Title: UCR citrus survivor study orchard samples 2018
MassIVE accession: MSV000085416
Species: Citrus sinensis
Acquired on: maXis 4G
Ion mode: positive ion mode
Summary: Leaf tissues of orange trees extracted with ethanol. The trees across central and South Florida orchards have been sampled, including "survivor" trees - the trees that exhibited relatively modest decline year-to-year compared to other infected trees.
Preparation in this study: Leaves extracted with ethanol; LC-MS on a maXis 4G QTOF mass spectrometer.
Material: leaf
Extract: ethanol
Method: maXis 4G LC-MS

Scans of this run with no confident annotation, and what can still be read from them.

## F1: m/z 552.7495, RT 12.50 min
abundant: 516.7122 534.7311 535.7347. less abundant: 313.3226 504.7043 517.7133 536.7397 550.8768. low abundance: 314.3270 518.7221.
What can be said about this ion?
Likely inorganic or metal-containing ion.

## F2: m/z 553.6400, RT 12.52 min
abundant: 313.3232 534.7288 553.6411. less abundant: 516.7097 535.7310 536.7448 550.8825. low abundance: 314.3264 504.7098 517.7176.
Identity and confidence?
Likely inorganic or metal-containing ion.

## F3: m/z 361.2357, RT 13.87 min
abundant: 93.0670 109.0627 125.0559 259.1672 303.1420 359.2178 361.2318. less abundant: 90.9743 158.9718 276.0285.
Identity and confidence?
Unknown.

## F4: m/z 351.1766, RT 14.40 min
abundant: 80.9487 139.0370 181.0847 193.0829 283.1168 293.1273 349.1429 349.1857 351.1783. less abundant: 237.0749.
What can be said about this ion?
Tentative composition C17H28NaO6+. A better scan would help confirm this. Much of the strong signal is not assigned to this ion.

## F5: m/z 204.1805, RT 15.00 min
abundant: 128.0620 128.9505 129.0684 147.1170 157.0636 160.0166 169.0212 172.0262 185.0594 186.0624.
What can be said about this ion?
No annotation.
